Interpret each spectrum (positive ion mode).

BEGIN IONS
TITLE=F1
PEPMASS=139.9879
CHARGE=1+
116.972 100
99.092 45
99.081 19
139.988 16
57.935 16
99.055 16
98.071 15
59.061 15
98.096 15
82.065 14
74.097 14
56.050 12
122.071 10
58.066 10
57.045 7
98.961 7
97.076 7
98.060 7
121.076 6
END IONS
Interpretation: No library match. No confident formula. Elutes at 7.7 min.

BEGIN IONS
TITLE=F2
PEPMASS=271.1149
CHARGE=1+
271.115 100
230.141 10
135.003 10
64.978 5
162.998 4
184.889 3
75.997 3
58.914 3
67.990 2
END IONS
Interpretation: Reads as inorganic or metal-containing ion. This scan alone may not settle the call. Elutes at 7.7 min.

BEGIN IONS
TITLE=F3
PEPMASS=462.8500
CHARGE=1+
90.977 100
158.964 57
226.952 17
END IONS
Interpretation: Reads as salt cluster ion (C4H8O10Cl2Na6K+). Elutes at 7.7 min.

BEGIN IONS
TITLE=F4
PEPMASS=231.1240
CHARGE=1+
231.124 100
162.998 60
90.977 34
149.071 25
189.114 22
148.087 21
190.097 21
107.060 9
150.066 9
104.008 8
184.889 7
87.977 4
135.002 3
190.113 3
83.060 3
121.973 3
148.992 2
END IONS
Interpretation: The ion is C12H15N4O+. This scan alone may not settle the call. Elutes at 7.7 min.

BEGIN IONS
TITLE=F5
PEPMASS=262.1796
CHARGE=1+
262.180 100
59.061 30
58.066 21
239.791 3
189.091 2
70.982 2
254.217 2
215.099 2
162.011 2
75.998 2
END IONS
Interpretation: The ion is C16H24NO2+. This scan alone may not settle the call. Elutes at 7.8 min.

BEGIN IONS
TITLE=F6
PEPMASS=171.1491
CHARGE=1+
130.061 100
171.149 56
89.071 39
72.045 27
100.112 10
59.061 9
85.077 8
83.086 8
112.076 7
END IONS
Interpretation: C9H19N2O+; most likely C9H18N2O as [M+H]+. No structure assigned. Elutes at 7.8 min.

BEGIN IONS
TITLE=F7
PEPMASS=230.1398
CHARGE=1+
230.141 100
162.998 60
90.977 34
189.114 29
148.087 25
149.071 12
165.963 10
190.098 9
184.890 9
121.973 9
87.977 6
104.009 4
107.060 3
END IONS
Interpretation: Ion formula probably C12H16N5+. This scan alone may not settle the call. Elutes at 7.8 min.

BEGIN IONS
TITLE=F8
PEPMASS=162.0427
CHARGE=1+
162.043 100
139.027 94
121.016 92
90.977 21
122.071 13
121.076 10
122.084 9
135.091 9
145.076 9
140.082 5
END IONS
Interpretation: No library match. No confident formula. Elutes at 7.8 min.

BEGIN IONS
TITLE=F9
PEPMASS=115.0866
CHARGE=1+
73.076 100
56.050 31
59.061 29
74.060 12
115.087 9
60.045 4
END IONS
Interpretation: C5H11N2O+; most likely C5H10N2O as [M+H]+. No structure assigned. Elutes at 7.8 min.
Candidates for C5H10N2O [M+H]+, with the chance of each: N-(1-aminopropylidene)acetamide, CCC(N)=NC(C)=O, p=0.10; N-ethanimidoyl-N-methylacetamide, CC(=N)N(C)C(C)=O, p=0.05; something else, p=0.85
Peaks: 115.087: C5H11N2O+ (precursor); 74.060: C3H8NO+ (loss of C2H3N); 73.076: C3H9N2+ (loss of C2H2O); 60.045: C2H6NO+ (loss of C3H5N); 59.061: C2H7N2+ (loss of C3H4O); 56.050: C3H6N+ (loss of C2H5NO)

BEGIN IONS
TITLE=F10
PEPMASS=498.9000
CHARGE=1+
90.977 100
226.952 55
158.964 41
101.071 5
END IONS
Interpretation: Reads as salt cluster ion (C7H3O10F6Na6+). Elutes at 7.8 min.

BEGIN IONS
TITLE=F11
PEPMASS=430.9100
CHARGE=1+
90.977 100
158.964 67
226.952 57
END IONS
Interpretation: Reads as inorganic or metal-containing ion. Elutes at 7.8 min.

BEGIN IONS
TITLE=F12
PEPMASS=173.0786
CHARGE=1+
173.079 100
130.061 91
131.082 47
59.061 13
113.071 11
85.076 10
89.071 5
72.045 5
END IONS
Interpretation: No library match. No confident formula. Small ions: 131.082 C5H11N2O2+, 113.071 C5H9N2O+. Elutes at 7.8 min.

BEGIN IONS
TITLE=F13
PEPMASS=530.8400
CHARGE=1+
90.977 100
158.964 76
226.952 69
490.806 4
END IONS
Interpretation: Reads as salt cluster ion (C5H9O12Cl2Na7K+). Elutes at 7.9 min.

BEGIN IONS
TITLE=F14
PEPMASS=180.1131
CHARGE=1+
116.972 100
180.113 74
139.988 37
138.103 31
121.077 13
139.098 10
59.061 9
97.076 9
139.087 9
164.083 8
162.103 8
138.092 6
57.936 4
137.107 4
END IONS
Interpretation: C9H14N3O+; most likely C9H13N3O as [M+H]+. No structure assigned. Elutes at 7.9 min.

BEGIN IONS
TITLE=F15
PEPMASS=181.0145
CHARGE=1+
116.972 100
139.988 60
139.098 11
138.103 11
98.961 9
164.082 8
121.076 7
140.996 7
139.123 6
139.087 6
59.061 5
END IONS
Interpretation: Reads as nickel adduct ion (NiC6H9N3+). Elutes at 7.9 min.

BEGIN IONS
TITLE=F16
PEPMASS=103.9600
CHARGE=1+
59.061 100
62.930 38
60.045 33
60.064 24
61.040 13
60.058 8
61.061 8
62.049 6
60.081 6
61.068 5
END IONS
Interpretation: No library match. No confident formula. Elutes at 7.9 min.

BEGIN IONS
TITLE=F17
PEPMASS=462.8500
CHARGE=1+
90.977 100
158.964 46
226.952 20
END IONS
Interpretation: Reads as salt cluster ion (C4H8O10Cl2Na6K+). Elutes at 7.9 min.

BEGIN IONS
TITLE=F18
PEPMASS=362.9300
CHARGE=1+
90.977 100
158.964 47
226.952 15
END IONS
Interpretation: Reads as salt cluster ion (C2H9O10SNa6+). Elutes at 7.9 min.

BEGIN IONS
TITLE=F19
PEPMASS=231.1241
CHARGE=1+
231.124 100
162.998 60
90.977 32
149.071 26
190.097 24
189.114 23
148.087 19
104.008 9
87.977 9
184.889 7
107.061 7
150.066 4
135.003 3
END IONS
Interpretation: The ion is C12H15N4O+. This scan alone may not settle the call. Elutes at 7.9 min.

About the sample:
Mass spectrometer: Q Exactive
Run type: blank
Method: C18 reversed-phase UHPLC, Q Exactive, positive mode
Project: EMP 500 Metabolomics
